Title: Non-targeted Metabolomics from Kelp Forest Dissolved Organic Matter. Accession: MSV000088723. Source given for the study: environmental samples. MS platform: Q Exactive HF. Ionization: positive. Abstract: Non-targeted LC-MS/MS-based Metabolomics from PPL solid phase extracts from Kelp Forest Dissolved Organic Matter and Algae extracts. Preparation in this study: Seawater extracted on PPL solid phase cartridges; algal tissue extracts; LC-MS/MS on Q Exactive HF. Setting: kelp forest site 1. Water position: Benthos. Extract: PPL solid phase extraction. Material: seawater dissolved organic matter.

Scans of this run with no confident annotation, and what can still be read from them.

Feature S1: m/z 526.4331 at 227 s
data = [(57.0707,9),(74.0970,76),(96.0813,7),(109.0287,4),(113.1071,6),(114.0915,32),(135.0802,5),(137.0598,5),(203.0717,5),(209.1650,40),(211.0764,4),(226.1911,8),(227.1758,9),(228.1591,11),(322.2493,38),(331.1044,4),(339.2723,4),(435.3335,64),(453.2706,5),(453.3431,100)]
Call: By mass alone: 114.0915 C6H12NO+, 113.1071 C6H13N2+, 96.0813 C6H10N+, 74.0970 C4H12N+.

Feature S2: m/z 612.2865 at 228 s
data = [(74.0970,4,"C4H12N+"),(82.0658,7,"C5H8N+"),(83.0498,2),(97.0651,3),(100.0760,2),(110.0603,17,"C6H8NO+"),(111.0444,4,"C6H7O2+"),(124.0759,40,"C7H10NO+"),(125.0600,38,"C7H9O2+"),(127.0391,2),(128.0708,6,"C6H10NO2+"),(142.0864,65,"C7H12NO2+"),(143.0707,2),(152.0706,3),(155.0340,2),(156.1017,3),(166.0864,5,"C9H12NO2+"),(170.0815,8,"C8H12NO3+"),(184.0970,100,"C9H14NO3+"),(187.0609,2),(202.1080,2),(216.1234,11,"C10H18NO4+")]
Call: Tentative composition C26H46NO15+. A better scan would help confirm this. Estimated probability 0.76.

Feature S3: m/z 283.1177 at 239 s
data = [(60.0814,20),(95.0497,16,"C6H7O+"),(107.0859,20,"C8H11+"),(119.0858,18,"C9H11+"),(121.0652,16,"C8H9O+"),(121.1015,18,"C9H13+"),(131.0854,17,"C10H11+"),(135.0804,23,"C9H11O+"),(143.0729,18),(149.0600,17,"C9H9O2+"),(149.0965,25,"C10H13O+"),(159.0805,27,"C11H11O+"),(163.0752,34,"C10H11O2+"),(177.0912,42,"C11H13O2+"),(191.0697,20),(191.1063,29,"C12H15O2+ (loss of C2H4O4)"),(205.0861,38,"C12H13O3+ (loss of C2H6O3)"),(217.7686,21),(219.1017,31,"C13H15O3+ (loss of CH2O2 + H2O)"),(223.0968,17,"C12H15O4+ (loss of C2H4O2)"),(223.9892,100),(237.1090,19)]
Call: C14H19O6+; most likely C14H18O6 as [M+H]+. No structure assigned. Estimated probability 0.96.
Structure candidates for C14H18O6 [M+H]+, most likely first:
CC1CCC2C(=O)C(=O)OC3OC4(C)CCC1C32OO4: 0.37
CC1C(=O)OC2OC3(C)CCC4CC(=O)CC1C42OO3: 0.05
something else: 0.58

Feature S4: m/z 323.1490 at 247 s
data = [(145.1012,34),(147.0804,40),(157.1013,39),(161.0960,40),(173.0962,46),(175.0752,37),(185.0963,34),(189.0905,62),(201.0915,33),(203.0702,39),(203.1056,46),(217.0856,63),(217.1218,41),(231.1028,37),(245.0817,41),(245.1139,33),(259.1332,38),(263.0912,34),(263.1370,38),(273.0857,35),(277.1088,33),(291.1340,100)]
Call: Neutral losses: C2H6O to 277.1088, CH2O2 + H2O to 259.1332, C6H10O5 to 161.0960. By mass alone: 161.0960 C11H13O+, 157.1013 C12H13+, 147.0804 C10H11O+, 145.1012 C11H13+.

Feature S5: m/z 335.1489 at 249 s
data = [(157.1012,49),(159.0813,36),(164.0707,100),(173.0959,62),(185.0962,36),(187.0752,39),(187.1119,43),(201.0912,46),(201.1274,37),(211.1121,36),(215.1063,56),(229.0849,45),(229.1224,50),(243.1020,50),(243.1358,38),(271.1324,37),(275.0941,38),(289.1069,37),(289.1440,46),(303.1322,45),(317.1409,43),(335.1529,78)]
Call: Neutral losses: CH2O2 to 289.1440, C2H6O to 289.1069, CH2O2 + H2O to 271.1324, C6H10O5 to 173.0959. By mass alone: 157.1012 C12H13+.

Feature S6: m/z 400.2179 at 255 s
data = [(57.0707,6,"C4H9+"),(59.0499,27,"C3H7O+"),(74.0971,65),(95.0497,2),(107.0859,2),(117.0549,100,"C5H9O3+"),(155.0705,2),(161.0815,6,"C7H13O4+"),(215.1066,2),(217.0872,2),(217.7915,5),(229.1207,2),(259.0976,2),(273.1149,2),(287.0908,2),(287.1270,2),(305.1010,2),(305.1391,2),(319.1165,2),(337.1283,3),(347.1093,2),(365.1189,2)]
Call: Tentative composition C16H34NO10+. Likely class: Carboxylic acids and derivatives. Estimated probability 0.78.

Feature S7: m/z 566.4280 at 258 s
data = [(57.0705,6,"C4H9+"),(74.0971,51,"C4H12N+"),(96.0446,5,"C5H6NO+"),(96.0809,18,"C6H10N+"),(113.1074,9,"C6H13N2+"),(114.0916,100,"C6H12NO+"),(116.9653,5),(145.0317,5),(209.1648,71,"C12H21N2O+"),(219.0647,20,"C10H9N3O3+•"),(226.1912,30,"C12H24N3O+"),(227.1743,13),(228.1595,30,"C12H22NO3+"),(321.2663,5,"C18H33N4O+"),(322.2490,46,"C18H32N3O2+"),(339.2740,11),(340.2557,6,"C13H34N5O5+"),(341.2419,13,"C16H31N5O3+•"),(435.3341,31,"C24H43N4O3+"),(453.3412,9),(548.4164,77),(566.4269,97,"C30H56N5O5+ (precursor)")]
Call: [M+H]+ of C30H55N5O5; best candidate, uncertain: O=C1CCCCCNC(=O)CCCCCNC(=O)CCCCCNC(=O)CCCCCNC(=O)CCCCCN1. Estimated probability 0.57.
Structure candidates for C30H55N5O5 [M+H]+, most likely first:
O=C1CCCCCNC(=O)CCCCCNC(=O)CCCCCNC(=O)CCCCCNC(=O)CCCCCN1: 0.57
something else: 0.43

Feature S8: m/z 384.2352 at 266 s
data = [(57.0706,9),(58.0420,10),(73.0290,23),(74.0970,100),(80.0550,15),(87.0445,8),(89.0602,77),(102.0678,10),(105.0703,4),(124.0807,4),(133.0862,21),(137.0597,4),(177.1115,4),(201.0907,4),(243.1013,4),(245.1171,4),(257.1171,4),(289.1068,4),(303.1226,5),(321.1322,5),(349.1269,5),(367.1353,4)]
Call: By mass alone: 133.0862 C6H13O3+, 89.0602 C4H9O2+, 87.0445 C4H7O2+, 74.0970 C4H12N+, 73.0290 C3H5O2+. Often a marker: 133.0862 (polyethylene glycol unit), 89.0602 (polyethylene glycol unit); isomers are possible.

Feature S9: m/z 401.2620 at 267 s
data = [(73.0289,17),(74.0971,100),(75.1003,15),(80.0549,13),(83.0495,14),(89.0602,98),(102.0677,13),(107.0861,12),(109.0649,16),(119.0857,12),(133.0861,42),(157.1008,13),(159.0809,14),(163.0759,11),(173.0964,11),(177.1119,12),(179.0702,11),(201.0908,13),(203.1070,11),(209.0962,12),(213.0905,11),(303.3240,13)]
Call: By mass alone: 133.0861 C6H13O3+, 119.0857 C9H11+, 109.0649 C7H9O+, 107.0861 C8H11+, 89.0602 C4H9O2+, 83.0495 C5H7O+, 74.0971 C4H12N+, 73.0289 C3H5O2+. Often a marker: 133.0861 (polyethylene glycol unit), 89.0602 (polyethylene glycol unit); isomers are possible.

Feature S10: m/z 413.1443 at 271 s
data = [(57.0706,17,"C4H9+"),(69.0341,16,"C4H5O+"),(74.0970,100),(95.0497,18,"C6H7O+"),(97.0652,18,"C6H9O+"),(105.0703,15,"C8H9+"),(109.0650,23,"C7H9O+"),(114.0917,21),(135.0806,16,"C9H11O+"),(137.0600,16,"C8H9O2+"),(145.1011,16,"C11H13+"),(157.1012,15,"C12H13+"),(159.0804,15,"C11H11O+"),(161.0958,15,"C11H13O+"),(163.0755,19,"C10H11O2+"),(185.0962,14,"C13H13O+"),(187.0758,16,"C12H11O2+"),(213.0913,15,"C14H13O2+"),(215.1065,15,"C14H15O2+"),(217.0859,16,"C13H13O3+"),(229.0851,16),(317.1019,14,"C17H17O6+ (loss of C2H8O4)")]
Call: Tentative composition C19H25O10+. Estimated probability 0.60.

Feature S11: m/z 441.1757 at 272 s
data = [(69.0341,16,"C4H5O+"),(74.0970,100),(75.1003,15),(83.0496,20,"C5H7O+"),(95.0495,16,"C6H7O+"),(97.0649,14,"C6H9O+"),(105.0699,13,"C8H9+"),(107.0859,14,"C8H11+"),(109.0652,15,"C7H9O+"),(121.0651,15,"C8H9O+"),(123.0804,16,"C8H11O+"),(131.0852,13,"C10H11+"),(135.0802,17,"C9H11O+"),(151.0754,14,"C9H11O2+"),(173.0964,13,"C12H13O+"),(175.0754,15,"C11H11O2+"),(187.0756,12,"C12H11O2+"),(201.0920,16,"C13H13O2+"),(215.1059,13),(219.1025,13,"C13H15O3+"),(229.1232,13,"C15H17O2+"),(285.1115,15)]
Call: Tentative composition C21H29O10+. Estimated probability 0.60.

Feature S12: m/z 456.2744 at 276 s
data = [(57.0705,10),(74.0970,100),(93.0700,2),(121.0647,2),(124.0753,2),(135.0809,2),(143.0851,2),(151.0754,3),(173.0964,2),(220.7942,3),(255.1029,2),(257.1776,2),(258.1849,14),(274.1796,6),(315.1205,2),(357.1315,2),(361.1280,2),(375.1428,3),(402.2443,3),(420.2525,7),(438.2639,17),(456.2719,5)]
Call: Neutral losses: H2O to 438.2639. By mass alone: 74.0970 C4H12N+, 57.0705 C4H9+.

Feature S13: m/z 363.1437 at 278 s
data = [(74.0969,27),(171.1173,26,"C13H15+"),(173.0966,25,"C12H13O+"),(187.1111,27),(197.0969,27,"C14H13O+"),(201.0903,30),(211.1120,31,"C15H15O+"),(215.1058,28),(225.1280,27,"C16H17O+"),(229.1225,30,"C15H17O2+"),(239.1062,27),(243.1039,24),(253.1223,27,"C17H17O2+"),(257.0915,100),(257.1186,25,"C16H17O3+"),(271.1340,27,"C17H19O3+ (loss of C2H4O4)"),(299.1352,25),(303.1240,29,"C17H19O5+ (loss of C2H4O2)"),(317.1383,31,"C18H21O5+ (loss of CH2O2)"),(331.1259,23),(345.1344,29,"C19H21O6+ (loss of H2O)"),(363.1444,58,"C19H23O7+ (precursor)")]
Call: C19H23O7+; most likely C19H22O7 as [M+H]+. No structure assigned. Estimated probability 0.93.
Structure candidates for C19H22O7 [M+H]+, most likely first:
Nagilactone C, CC(C)c1oc(=O)cc2c1C(O)C1OC(=O)C3(C)C(O)C4OC4C2(C)C13: 0.13
something else: 0.87

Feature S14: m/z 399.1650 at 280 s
data = [(71.0497,22,"C4H7O+"),(74.0970,100),(83.0496,17,"C5H7O+"),(95.0495,17,"C6H7O+"),(109.0653,27,"C7H9O+"),(111.0442,17,"C6H7O2+"),(121.0646,16,"C8H9O+"),(123.0807,17,"C8H11O+"),(133.1011,15,"C10H13+"),(163.0756,20,"C10H11O2+"),(173.0960,21,"C12H13O+"),(175.0754,19,"C11H11O2+"),(177.0912,15,"C11H13O2+"),(185.0956,16,"C13H13O+"),(187.0749,16,"C12H11O2+"),(189.0908,18,"C12H13O2+"),(205.0853,16),(215.1063,18,"C14H15O2+"),(229.0861,18),(243.1021,15),(257.1164,16),(261.1133,16,"C15H17O4+")]
Call: Tentative composition C19H27O9+. Estimated probability 0.78.

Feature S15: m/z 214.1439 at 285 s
data = [(55.0551,1),(60.0450,2),(67.0549,2),(69.0341,1),(81.0702,2),(95.0860,23,"C7H11+"),(97.1014,3),(98.0967,3),(105.0700,1),(113.0963,1),(122.0967,2),(123.0806,28,"C8H11O+ (loss of C3H9NO2)"),(140.1070,100,"C8H14NO+ (loss of C3H6O2)"),(140.1328,1),(154.1227,1),(155.1065,3),(164.1070,12,"C10H14NO+ (loss of CH6O2)"),(172.1334,4,"C9H18NO2+ (loss of C2H2O)"),(182.1173,8,"C10H16NO2+ (loss of CH4O)"),(186.0933,1)]
Call: C11H20NO3+; most likely C11H19NO3 as [M+H]+. No structure assigned. Estimated probability 0.84.

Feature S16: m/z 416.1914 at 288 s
data = [(57.0706,9,"C4H9+"),(74.0970,100),(81.0706,7,"C6H9+"),(95.0497,4),(107.0497,4),(109.0649,7,"C7H9O+"),(111.0444,13,"C6H7O2+"),(121.0649,4),(127.0754,5,"C7H11O2+"),(137.0600,17,"C8H9O2+"),(149.0598,7,"C9H9O2+"),(153.0543,5,"C8H9O3+"),(155.0704,37,"C8H11O3+"),(167.0701,8,"C9H11O3+"),(177.0552,4),(195.0648,13,"C10H11O4+"),(213.0750,6),(215.1063,4),(227.0905,9),(245.1021,18,"C11H17O6+"),(303.1230,5,"C17H19O5+"),(381.1526,4)]
Call: Tentative composition C19H30NO9+. Estimated probability 0.84.

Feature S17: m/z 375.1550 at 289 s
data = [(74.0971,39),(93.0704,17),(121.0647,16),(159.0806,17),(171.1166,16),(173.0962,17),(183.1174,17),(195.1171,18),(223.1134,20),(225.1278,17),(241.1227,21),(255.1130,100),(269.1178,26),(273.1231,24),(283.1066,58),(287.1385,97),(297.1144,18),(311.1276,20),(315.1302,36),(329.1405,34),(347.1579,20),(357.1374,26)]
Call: By mass alone: 173.0962 C12H13O+, 121.0647 C8H9O+, 93.0704 C7H9+, 74.0971 C4H12N+.

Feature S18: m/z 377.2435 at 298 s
data = [(74.0969,15,"C4H12N+"),(83.0499,11,"C5H7O+"),(83.0611,13,"C4H7N2+"),(93.0703,13,"C7H9+"),(109.0762,12,"C6H9N2+"),(145.1012,12,"C11H13+"),(157.1021,12,"C12H13+"),(175.1243,14,"C11H15N2+"),(185.0954,13),(211.1122,13),(225.1272,13),(227.1065,12),(229.0850,12),(229.1221,13,"C15H17O2+"),(253.1219,13),(257.1180,12),(271.1334,13),(299.1306,13),(327.2072,26,"C20H27N2O2+ (loss of CH6O2)"),(359.1569,13),(359.2331,77,"C21H31N2O3+ (loss of H2O)"),(377.2444,100,"C21H33N2O4+ (precursor)")]
Call: C21H33N2O4+; most likely C21H32N2O4 as [M+H]+. No structure assigned. Estimated probability 0.75.

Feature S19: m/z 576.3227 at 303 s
data = [(57.0708,4),(59.0498,53,"C3H7O+"),(68.8910,3),(74.0971,59),(89.0601,14,"C4H9O2+"),(117.0548,100,"C5H9O3+"),(133.0867,5,"C6H13O3+"),(147.1008,4),(161.0814,11,"C7H13O4+"),(208.8262,4),(218.1976,12),(303.3335,5),(451.5111,4),(560.4915,4)]
Call: Tentative composition C24H50NO14+. Estimated probability 0.74.

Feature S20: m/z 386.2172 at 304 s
data = [(57.0706,10,"C4H9+"),(74.0970,100),(99.0441,3),(123.0803,3),(145.1009,3),(173.0956,5,"C12H13O+"),(175.1116,3),(189.0912,3),(203.1059,3),(229.1220,3),(231.1015,3),(236.1644,10,"C14H22NO2+"),(245.1161,5),(273.1113,4),(277.1411,4),(291.1209,6),(305.1378,7),(319.1154,3),(323.1482,6),(333.1306,3),(337.1281,3),(351.1428,6)]
Call: Tentative composition C19H32NO7+. Estimated probability 0.57.

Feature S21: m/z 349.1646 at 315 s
data = [(157.1012,38,"C12H13+"),(159.0805,33,"C11H11O+"),(161.0966,39,"C11H13O+"),(171.1165,33,"C13H15+"),(173.0963,41,"C12H13O+"),(199.1117,32,"C14H15O+"),(201.0913,42,"C13H13O2+"),(211.1120,42,"C15H15O+"),(215.1070,54,"C14H15O2+"),(229.0849,32),(229.1225,52,"C15H17O2+"),(243.1014,52,"C15H15O3+"),(243.1372,42),(257.1169,37,"C16H17O3+ (loss of C3H8O3)"),(257.1509,34),(271.0970,35,"C16H15O4+ (loss of C3H10O2)"),(271.1329,41,"C17H19O3+ (loss of C2H6O3)"),(285.1482,39),(303.1222,36),(303.1587,44),(331.1558,39,"C19H23O5+ (loss of H2O)"),(349.1653,100,"C19H25O6+ (precursor)")]
Call: C19H25O6+; most likely C19H24O6 as [M+H]+. No structure assigned. Estimated probability 0.82.

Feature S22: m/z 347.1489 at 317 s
data = [(74.0971,30),(119.0857,31,"C9H11+"),(143.0852,32,"C11H11+"),(145.1012,32,"C11H13+"),(157.1015,33,"C12H13+"),(171.0812,30,"C12H11O+"),(171.1169,36,"C13H15+"),(183.1167,35,"C14H15+"),(185.0958,41,"C13H13O+"),(199.1112,50),(213.0914,36,"C14H13O2+"),(213.1271,46,"C15H17O+"),(227.1060,47),(241.0845,32),(241.1214,52),(255.1029,34,"C16H15O3+ (loss of C3H8O3)"),(255.1372,38),(269.1178,32,"C17H17O3+ (loss of C2H6O3)"),(283.1325,37),(287.1290,44,"C17H19O4+ (loss of C2H4O2)"),(301.1432,48),(347.1496,100,"C19H23O6+ (precursor)")]
Call: C19H23O6+; most likely C19H22O6 as [M+H]+. No structure assigned. Estimated probability 0.79.
